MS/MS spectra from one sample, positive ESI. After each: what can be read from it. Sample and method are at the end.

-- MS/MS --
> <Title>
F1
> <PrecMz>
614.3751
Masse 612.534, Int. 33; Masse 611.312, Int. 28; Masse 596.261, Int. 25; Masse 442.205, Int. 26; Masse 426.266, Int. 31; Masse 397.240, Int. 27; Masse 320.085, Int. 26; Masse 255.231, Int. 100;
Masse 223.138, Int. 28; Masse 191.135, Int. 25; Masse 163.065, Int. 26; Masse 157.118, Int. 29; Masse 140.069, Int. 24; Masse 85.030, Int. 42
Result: Best ion formula, uncertain: C28H56NO13+. This ion alone may not settle the call. RT 4.5 min.

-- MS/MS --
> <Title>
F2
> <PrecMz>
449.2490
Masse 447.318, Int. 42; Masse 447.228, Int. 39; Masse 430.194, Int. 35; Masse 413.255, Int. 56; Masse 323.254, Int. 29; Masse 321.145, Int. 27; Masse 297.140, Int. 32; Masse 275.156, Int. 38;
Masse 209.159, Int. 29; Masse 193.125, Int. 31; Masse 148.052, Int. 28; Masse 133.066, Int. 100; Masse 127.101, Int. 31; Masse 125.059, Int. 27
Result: Unassigned. RT 4.7 min.

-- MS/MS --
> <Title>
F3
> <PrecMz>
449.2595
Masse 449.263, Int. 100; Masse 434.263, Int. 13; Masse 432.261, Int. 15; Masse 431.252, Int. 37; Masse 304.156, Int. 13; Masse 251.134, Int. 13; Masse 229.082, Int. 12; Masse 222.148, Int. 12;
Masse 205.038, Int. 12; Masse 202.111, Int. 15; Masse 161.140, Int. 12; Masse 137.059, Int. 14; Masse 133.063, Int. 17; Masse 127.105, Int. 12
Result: Mass differences fit H2O to 431.252. Fragments with one fitting formula: 161.140 C6H17N4O+. Ranked ion formulas (unconfirmed): C19H37N4O8+ (score 0.18, explains 72%). RT 4.8 min.

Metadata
Source: Homo sapiens
Instrument: maXis
Preparation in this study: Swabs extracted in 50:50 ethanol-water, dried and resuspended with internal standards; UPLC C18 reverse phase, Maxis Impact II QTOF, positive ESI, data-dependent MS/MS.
Sample metadata: material: skin swab, upper back; time: Week 9; method: reverse phase C18, positive ESI, Maxis Impact II; clinical group: healthy
Project: Lululemon clothes study
